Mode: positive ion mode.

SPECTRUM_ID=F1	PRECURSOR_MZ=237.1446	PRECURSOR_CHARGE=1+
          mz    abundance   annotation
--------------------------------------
     58.0657           10     C3H8N+
     70.0655           20     C4H8N+
     72.0811           11    C4H10N+
     74.0604           29    C3H8NO+
     84.0448           10    C4H6NO+
     84.0809          100    C5H10N+
     84.9598           63
     85.0286           26    C4H5O2+
     85.0842           14
     86.0603           14    C4H8NO+
     95.0605           12    C5H7N2+
     99.0918           46   C5H11N2+
    117.1022           15  C5H13N2O+
    128.0707           11  C6H10NO2+
    129.1022           46  C6H13N2O+
    130.0863           33  C6H12NO2+
    158.0813           32 C7H12NO3+ (loss of C2H9NO2)
    176.0919           36 C7H14NO4+ (loss of C2H7NO)
    190.9890           35
    194.1024           51 C7H16NO5+ (loss of C2H5N)
    201.1233           19 C9H17N2O3+ (loss of 2 H2O)
    212.9359           26
    213.9366           10
    214.9333           17
    217.9529           24
    218.9487           39
    219.1341           57 C9H19N2O4+ (loss of H2O)
    237.1471           23 C9H21N2O5+ precursor
$$$$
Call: Tentative composition C9H21N2O5+. (p = 0.78). It comes off at 0.2 min.

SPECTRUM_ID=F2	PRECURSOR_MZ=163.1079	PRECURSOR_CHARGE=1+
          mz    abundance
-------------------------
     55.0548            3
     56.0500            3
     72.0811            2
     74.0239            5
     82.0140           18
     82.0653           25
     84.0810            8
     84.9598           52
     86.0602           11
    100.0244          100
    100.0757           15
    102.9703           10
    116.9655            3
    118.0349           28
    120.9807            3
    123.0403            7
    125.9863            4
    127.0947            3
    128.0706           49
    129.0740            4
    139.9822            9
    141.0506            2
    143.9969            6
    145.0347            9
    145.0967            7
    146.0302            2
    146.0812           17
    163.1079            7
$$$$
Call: C6H15N2O3+; most likely C6H14N2O3 as [M+H]+. No structure assigned. Much of the strong signal is not assigned to this ion. It comes off at 0.2 min.

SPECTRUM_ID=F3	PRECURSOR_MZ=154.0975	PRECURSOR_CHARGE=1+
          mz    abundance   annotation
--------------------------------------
     95.0603          100 C5H7N2+ (*CCc1c[nH]cn1)
     96.0635            5
    112.0868           31 C5H10N3+ (loss of C2H2O)
    130.0166            2
    136.0868           24 C7H10N3+ (loss of H2O)
    137.0709            7 C7H9N2O+ (loss of NH3)
    154.0974           41 C7H12N3O+ precursor
$$$$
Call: Likely N-Acetylhistamine, CC(=O)NCCc1c[nH]cn1 (C7H11N3O, [M+H]+). (p = 0.88). It comes off at 0.3 min.
Structure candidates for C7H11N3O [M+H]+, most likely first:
- 0.88 N-Acetylhistamine, CC(=O)NCCc1c[nH]cn1
- 0.12 not listed

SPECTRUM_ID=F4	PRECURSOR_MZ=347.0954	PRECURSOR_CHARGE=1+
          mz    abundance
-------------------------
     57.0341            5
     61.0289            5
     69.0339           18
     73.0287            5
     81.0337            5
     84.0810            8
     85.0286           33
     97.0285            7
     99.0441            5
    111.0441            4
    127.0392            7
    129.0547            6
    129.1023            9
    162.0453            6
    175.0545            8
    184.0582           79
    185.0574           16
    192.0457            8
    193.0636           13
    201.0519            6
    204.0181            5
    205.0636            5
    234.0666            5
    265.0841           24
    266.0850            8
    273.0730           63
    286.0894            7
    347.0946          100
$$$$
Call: Fragments with one fitting formula: 85.0286 C4H5O2+, 84.0810 C5H10N+, 73.0287 C3H5O2+, 69.0339 C4H5O+, 61.0289 C2H5O2+, 57.0341 C3H5O+. No confident formula. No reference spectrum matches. It comes off at 0.3 min.

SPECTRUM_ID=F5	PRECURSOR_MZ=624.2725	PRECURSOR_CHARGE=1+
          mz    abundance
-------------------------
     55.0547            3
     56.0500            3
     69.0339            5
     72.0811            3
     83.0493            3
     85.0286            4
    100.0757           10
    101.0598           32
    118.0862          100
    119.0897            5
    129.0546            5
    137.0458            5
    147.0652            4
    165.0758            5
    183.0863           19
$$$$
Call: Fragments with one fitting formula: 118.0862 C5H12NO2+, 69.0339 C4H5O+. No confident formula. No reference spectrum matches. It comes off at 0.3 min.

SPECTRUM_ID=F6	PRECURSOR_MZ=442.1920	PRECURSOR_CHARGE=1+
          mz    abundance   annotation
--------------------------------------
     55.0547            2
     72.0811           17    C4H10N+
    100.0757            7   C5H10NO+
    101.0598           22    C5H9O2+
    118.0862          100  C5H12NO2+
    119.0897            5
$$$$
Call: Tentative composition C17H32NO12+. Another ion of the same compound would help confirm this. (p = 0.71). It comes off at 0.3 min.

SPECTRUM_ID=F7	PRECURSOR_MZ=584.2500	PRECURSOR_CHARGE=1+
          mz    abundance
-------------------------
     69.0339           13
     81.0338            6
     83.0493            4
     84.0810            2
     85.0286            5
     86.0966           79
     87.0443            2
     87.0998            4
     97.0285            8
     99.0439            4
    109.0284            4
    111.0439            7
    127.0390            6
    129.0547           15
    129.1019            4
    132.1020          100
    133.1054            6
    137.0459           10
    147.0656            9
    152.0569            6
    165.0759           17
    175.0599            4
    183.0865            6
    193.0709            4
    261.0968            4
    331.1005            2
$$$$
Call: Fragments with one fitting formula: 86.0966 C5H12N+, 81.0338 C5H5O+, 69.0339 C4H5O+. No confident formula. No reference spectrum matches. It comes off at 0.4 min.

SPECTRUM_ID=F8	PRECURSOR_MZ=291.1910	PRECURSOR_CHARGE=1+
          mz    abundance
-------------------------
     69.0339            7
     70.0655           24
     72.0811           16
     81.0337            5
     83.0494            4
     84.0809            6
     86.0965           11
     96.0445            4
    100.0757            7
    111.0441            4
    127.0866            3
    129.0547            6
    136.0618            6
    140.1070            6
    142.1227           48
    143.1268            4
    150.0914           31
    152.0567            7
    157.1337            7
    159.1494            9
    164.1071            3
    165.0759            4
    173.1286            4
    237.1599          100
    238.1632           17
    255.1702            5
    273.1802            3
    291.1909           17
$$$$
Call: Mass differences fit 3 H2O to 237.1599. Ranked ion formulas (unconfirmed): C13H27N2O5+ (score 0.61, explains 84%). If right, neutral C13H26N2O5, [M+H]+. Assuming C13H27N2O5+: main product ions: 255.1702 C13H23N2O3+, 237.1599 C13H21N2O2+, 173.1286 C8H17N2O2+, 159.1494 C8H19N2O+, 157.1337 C8H17N2O+, 150.0914 C9H12NO+, 142.1227 C8H16NO+, 140.1070 C8H14NO+, 129.0547 C6H9O3+, 100.0757 C5H10NO+, 86.0965 C5H12N+, 84.0809 C5H10N+, 81.0337 C5H5O+, 72.0811 C4H10N+, 70.0655 C4H8N+, 69.0339 C4H5O+. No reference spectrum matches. It comes off at 0.4 min.

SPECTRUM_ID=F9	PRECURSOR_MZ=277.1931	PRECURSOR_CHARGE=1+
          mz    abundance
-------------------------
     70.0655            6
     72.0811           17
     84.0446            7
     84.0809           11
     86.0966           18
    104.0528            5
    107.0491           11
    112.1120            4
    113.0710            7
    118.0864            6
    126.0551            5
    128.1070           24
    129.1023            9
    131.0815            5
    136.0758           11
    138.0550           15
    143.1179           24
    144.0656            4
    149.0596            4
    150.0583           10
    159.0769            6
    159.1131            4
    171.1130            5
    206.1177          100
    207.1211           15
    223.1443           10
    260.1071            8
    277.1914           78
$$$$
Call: Fragments with one fitting formula: 131.0815 C5H11N2O2+, 118.0864 C5H12NO2+, 113.0710 C5H9N2O+, 86.0966 C5H12N+, 84.0809 C5H10N+, 84.0446 C4H6NO+, 72.0811 C4H10N+, 70.0655 C4H8N+. No confident formula. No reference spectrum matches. It comes off at 0.5 min.

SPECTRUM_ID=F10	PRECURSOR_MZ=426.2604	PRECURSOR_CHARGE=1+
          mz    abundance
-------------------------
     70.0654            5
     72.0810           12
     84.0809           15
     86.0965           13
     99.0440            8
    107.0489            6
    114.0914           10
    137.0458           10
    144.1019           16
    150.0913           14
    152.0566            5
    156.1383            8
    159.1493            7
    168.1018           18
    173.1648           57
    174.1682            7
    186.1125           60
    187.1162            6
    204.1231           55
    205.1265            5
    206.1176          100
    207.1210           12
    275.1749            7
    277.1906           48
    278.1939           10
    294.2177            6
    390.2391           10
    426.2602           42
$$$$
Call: Ranked ion formulas (unconfirmed): C21H36N3O6+ (score 0.56, explains 90%). If right, neutral C21H35N3O6, [M+H]+. Assuming C21H36N3O6+: fragments: 390.2391 C21H32N3O4+, 294.2177 C16H28N3O2+, 277.1906 C16H25N2O2+, 275.1749 C16H23N2O2+, 206.1176 C12H16NO2+, 204.1231 C9H18NO4+, 186.1125 C9H16NO3+, 173.1648 C9H21N2O+, 168.1018 C9H14NO2+, 159.1493 C8H19N2O+, 156.1383 C9H18NO+, 150.0913 C9H12NO+, 144.1019 C7H14NO2+, 114.0914 C6H12NO+, 107.0489 C7H7O+, 99.0440 C5H7O2+, 86.0965 C5H12N+, 84.0809 C5H10N+, 72.0810 C4H10N+, 70.0654 C4H8N+. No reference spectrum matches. It comes off at 0.5 min.

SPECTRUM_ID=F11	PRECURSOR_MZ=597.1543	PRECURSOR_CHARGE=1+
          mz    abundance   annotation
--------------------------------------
     69.0339            2
     81.0337            6     C5H5O+
     97.0285           49    C5H5O2+
     98.0317            2
    127.0393            2
    136.0618          100    C5H6N5+
    137.0466            3
    137.0663            4
    152.0568           38   C5H6N5O+
    250.0936            5
    268.1038           28
    269.1064            3
    330.0593            7
    348.0705            4
    462.1025            7
$$$$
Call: Tentatively Nc1ncnc2c1ncn2C1OC(COP(=O)(O)OC2C(CO)OC(n3cnc4c(N)ncnc43)C2O)C(O)C1O or a related isomer (C20H25N10O10P, [M+H]+). Class: Purine nucleotides. (p = 0.52). It comes off at 0.5 min.
Structure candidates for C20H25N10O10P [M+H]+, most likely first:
- 0.32 Nc1ncnc2c1ncn2C1OC(COP(=O)(O)OC2C(CO)OC(n3cnc4c(N)ncnc43)C2O)C(O)C1O
- 0.10 Nc1ncnc2c1ncn2C1OC(COP(=O)(O)OC2C(O)C(CO)OC2n2cnc3c(N)ncnc32)C(O)C1O
- 0.04 Nc1ncnc2c1ncn2C1OC(COP(=O)(O)OCC2OC(n3cnc4c(N)ncnc43)C(O)C2O)C(O)C1O
- 0.04 COC1OC(n2cnc3c(N)ncnc32)C(O)C1OP(=O)(O)OCC1OC(n2cnc3c(N)ncnc32)C(O)C1O
- 0.50 not listed

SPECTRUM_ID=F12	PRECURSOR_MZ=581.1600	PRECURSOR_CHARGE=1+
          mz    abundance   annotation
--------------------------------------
     81.0337           27     C5H5O+
    136.0618          100    C5H6N5+
    137.0665            4
    152.0567           28   C5H6N5O+
    161.0596            2
    216.0881           11
    332.0752           17
    333.0772            3
$$$$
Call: Tentatively Nc1nc2c(ncn2C2CC(O)C(COP(=O)(O)OCC3OC(n4cnc5c(N)ncnc54)CC3O)O2)c(=O)[nH]1 or a related isomer (C20H25N10O9P, [M+H]+). Class: Purine nucleotides. (p = 0.51). It comes off at 0.5 min.
Structure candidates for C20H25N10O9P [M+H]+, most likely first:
- 0.25 Nc1nc2c(ncn2C2CC(O)C(COP(=O)(O)OC3CC(n4cnc5c(N)ncnc54)OC3CO)O2)c(=O)[nH]1
- 0.20 Nc1nc2c(ncn2C2CC(O)C(COP(=O)(O)OCC3OC(n4cnc5c(N)ncnc54)CC3O)O2)c(=O)[nH]1
- 0.06 Nc1nc2c(ncn2C2CC(OP(=O)(O)OCC3OC(n4cnc5c(N)ncnc54)CC3O)C(CO)O2)c(=O)[nH]1
- 0.04 Nc1nc2c(ncn2C2OC(CO)CC2OP(=O)(O)OCC2OC(n3cnc4c(N)ncnc43)CC2O)c(=O)[nH]1
- 0.45 not listed

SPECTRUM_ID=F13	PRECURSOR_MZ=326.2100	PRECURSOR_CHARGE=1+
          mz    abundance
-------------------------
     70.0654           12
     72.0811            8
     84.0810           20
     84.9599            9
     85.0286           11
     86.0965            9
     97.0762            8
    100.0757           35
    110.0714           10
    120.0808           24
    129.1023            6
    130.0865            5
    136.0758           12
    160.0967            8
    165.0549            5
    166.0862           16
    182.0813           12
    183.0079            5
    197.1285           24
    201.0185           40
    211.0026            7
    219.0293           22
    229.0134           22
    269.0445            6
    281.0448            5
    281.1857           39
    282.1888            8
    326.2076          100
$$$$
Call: Fragments with one fitting formula: 120.0808 C8H10N+, 97.0762 C5H9N2+, 86.0965 C5H12N+, 85.0286 C4H5O2+, 84.0810 C5H10N+, 72.0811 C4H10N+, 70.0654 C4H8N+. No confident formula. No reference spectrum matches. It comes off at 0.5 min.

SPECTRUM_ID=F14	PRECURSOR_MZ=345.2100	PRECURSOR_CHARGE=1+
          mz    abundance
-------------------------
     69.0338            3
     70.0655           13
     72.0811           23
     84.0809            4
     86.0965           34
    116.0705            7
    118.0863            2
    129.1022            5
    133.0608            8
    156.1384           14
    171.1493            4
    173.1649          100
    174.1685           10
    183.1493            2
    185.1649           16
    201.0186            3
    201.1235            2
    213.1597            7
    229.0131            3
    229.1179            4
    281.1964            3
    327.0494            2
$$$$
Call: Fragments with one fitting formula: 116.0705 C5H10NO2+, 86.0965 C5H12N+, 72.0811 C4H10N+, 70.0655 C4H8N+. No confident formula. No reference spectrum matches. It comes off at 0.5 min.

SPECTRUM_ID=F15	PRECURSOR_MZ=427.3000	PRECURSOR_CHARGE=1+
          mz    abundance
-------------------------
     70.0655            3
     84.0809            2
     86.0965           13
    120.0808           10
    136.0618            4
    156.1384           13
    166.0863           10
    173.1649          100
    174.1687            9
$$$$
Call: Fragments with one fitting formula: 120.0808 C8H10N+, 86.0965 C5H12N+. No confident formula. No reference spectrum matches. It comes off at 0.6 min.

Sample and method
Sample origin: Rattus norvegicus
MS platform: Q Exactive
Study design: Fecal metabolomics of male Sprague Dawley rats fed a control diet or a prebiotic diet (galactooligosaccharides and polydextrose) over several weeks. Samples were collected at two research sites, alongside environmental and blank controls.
Material: feces
Title: ONR RatStudy
Tags: Sleep Deprivation
Accession: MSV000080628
